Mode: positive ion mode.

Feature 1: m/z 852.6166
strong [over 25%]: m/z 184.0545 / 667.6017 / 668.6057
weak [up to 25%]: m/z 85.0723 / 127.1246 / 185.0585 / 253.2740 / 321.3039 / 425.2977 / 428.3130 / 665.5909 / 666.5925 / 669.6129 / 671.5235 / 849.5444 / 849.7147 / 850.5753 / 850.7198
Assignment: Tentative composition C48H87NO9P+. tR 505 s.

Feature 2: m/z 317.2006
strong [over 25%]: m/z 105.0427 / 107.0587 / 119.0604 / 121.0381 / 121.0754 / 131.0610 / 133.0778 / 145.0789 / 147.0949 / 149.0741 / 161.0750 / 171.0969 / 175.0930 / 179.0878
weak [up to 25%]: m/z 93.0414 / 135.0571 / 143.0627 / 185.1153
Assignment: Small ions: 119.0604 C7H7N2+. tR 509 s.

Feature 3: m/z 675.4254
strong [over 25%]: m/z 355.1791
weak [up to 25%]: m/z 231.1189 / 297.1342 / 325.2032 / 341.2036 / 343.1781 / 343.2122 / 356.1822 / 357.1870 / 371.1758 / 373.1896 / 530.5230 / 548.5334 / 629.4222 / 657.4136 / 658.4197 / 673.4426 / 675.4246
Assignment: Ranked ion formulas (unconfirmed): C37H59N2O9+ 0.26. tR 512 s.

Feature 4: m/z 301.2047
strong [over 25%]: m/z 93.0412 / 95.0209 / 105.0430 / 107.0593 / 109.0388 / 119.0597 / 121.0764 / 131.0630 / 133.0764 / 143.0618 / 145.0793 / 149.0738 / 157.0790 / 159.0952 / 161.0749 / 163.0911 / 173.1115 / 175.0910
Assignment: Unassigned. tR 513 s.

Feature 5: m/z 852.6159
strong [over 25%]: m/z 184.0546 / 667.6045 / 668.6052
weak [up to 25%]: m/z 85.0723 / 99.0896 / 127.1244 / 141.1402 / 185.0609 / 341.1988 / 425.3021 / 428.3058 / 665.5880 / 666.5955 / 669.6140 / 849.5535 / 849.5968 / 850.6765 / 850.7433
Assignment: Tentative composition C48H87NO9P+. tR 513 s.

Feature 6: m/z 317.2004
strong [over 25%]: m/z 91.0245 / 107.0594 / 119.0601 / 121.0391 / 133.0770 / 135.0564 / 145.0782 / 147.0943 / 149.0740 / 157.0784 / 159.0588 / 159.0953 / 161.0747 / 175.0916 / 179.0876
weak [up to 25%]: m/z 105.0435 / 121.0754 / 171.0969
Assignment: Small ions: 119.0601 C7H7N2+. tR 514 s.

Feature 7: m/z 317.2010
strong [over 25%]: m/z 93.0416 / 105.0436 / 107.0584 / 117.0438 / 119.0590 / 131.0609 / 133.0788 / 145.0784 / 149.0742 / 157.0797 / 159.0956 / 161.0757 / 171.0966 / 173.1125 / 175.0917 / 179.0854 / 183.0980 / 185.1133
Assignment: No confident match or formula. tR 517 s.

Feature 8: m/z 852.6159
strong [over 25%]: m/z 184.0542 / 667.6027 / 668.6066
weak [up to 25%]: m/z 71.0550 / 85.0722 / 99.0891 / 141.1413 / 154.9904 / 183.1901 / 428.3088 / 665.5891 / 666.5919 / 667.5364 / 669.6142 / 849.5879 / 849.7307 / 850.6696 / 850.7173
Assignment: Tentative composition C48H87NO9P+. tR 517 s.

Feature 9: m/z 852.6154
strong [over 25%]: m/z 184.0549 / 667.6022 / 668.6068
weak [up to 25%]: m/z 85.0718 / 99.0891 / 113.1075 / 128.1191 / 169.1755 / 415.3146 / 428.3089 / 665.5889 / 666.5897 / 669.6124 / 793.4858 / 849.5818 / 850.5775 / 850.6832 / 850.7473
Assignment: Tentative composition C48H87NO9P+. tR 519 s.
Peaks:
667.6022: C45H79O3+
665.5889: C45H77O3+

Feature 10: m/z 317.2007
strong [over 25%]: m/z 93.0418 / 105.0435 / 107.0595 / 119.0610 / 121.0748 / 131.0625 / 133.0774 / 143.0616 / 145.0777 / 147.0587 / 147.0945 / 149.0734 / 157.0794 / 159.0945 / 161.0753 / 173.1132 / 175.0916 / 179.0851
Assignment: Small ions: 119.0610 C7H7N2+. tR 519 s.

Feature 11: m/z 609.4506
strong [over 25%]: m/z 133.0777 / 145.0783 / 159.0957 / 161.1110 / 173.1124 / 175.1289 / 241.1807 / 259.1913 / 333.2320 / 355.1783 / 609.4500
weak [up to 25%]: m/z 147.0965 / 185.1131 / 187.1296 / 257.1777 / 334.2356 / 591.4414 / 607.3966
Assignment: Unassigned. tR 520 s.

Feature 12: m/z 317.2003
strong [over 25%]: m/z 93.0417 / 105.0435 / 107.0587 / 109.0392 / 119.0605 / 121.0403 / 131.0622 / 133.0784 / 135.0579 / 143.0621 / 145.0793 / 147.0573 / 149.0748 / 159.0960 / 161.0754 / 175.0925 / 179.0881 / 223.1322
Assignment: Small ions: 119.0605 C7H7N2+, 109.0392 C5H5N2O+. tR 521 s.

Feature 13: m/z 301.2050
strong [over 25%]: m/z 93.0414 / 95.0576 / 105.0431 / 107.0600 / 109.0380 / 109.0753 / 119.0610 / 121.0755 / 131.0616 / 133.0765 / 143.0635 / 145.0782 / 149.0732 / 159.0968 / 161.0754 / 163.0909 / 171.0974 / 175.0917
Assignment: Unassigned. tR 522 s.

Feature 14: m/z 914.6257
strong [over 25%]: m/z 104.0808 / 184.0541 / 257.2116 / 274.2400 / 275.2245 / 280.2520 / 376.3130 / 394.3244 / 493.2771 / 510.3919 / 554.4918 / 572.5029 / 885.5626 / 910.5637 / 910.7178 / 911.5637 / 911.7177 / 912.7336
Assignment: Unassigned. tR 525 s.

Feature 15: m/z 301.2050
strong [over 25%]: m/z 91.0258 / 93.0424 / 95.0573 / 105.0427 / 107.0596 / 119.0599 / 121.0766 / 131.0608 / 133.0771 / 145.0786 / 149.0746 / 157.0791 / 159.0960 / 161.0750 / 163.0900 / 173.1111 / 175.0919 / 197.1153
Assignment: Unassigned. tR 527 s.

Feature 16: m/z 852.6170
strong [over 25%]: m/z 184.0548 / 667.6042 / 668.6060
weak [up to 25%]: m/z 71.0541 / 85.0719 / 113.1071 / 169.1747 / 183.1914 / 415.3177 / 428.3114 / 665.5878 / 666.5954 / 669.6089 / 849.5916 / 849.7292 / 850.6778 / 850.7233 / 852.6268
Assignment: Tentative composition C48H87NO9P+. tR 527 s.
Peaks:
667.6042: C45H79O3+
666.5954: C41H81NO3P+
665.5878: C45H77O3+

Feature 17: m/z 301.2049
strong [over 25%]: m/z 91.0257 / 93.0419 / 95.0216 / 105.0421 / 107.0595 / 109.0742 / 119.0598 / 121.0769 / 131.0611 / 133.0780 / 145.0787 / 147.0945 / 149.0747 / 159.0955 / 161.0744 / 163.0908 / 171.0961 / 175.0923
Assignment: Not annotated. tR 529 s.

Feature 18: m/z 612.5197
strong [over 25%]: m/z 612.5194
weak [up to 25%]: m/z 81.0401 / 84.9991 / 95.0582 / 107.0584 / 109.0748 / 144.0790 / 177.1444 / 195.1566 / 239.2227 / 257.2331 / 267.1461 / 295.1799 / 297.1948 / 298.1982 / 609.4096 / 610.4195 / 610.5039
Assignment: No confident match or formula. tR 541 s.

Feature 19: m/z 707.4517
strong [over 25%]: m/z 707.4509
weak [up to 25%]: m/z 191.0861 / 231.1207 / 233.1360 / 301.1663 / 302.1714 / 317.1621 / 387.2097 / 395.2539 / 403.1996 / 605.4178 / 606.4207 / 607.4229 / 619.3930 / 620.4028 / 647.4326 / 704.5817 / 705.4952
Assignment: Tentative composition C41H64NaO8+. A better scan would help confirm this. tR 543 s.

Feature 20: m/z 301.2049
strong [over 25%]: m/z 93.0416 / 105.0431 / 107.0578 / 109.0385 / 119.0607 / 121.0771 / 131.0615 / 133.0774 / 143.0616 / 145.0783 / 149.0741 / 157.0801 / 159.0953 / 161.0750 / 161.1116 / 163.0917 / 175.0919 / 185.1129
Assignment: No confident match or formula. tR 543 s.

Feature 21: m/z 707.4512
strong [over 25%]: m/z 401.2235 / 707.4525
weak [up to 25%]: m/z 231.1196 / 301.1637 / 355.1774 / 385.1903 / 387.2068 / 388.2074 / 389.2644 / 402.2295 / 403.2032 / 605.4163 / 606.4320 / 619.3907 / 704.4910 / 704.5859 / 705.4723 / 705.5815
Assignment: Tentative composition C41H64NaO8+. A better scan would help confirm this. tR 544 s.

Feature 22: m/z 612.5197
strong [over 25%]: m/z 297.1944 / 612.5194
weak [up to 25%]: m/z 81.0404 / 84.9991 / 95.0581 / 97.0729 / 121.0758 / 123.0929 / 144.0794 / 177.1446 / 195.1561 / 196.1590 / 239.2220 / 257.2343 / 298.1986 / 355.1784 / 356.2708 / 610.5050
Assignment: Not annotated. tR 546 s.

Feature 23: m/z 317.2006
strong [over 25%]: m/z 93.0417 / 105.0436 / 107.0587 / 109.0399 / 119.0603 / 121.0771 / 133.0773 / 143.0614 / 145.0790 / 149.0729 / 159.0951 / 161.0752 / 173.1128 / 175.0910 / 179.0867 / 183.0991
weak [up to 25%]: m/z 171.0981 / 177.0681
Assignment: Small ions: 119.0603 C7H7N2+, 109.0399 C5H5N2O+. tR 551 s.

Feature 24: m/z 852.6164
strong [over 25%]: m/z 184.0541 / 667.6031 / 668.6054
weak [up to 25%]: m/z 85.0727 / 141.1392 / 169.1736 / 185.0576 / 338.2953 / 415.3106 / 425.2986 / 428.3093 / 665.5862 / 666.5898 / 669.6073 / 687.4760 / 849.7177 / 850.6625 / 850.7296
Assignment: Tentative composition C48H87NO9P+. tR 551 s.
Peaks:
667.6031: C45H79O3+

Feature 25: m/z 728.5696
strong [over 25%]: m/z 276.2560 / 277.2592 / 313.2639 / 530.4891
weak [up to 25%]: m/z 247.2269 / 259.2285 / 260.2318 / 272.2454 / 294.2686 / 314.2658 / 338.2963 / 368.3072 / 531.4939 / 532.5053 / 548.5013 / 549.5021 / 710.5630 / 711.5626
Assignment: Tentative composition C41H78NO9+. A better scan would help confirm this. tR 553 s.

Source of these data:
Species: Sarcophyton glaucum
Mass spectrometer: maXis
Preparation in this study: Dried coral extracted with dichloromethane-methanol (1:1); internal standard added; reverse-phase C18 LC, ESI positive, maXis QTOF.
Latitude and longitude as deposited: 7.21 N, 134.38 E
Genotype: clade D
Method: C18 reverse phase, ESI positive, maXis
Extract: dichloromethane-methanol (1:1)
Material: soft coral tissue, dried
Dataset: Sarcophyton coral samples from Palau
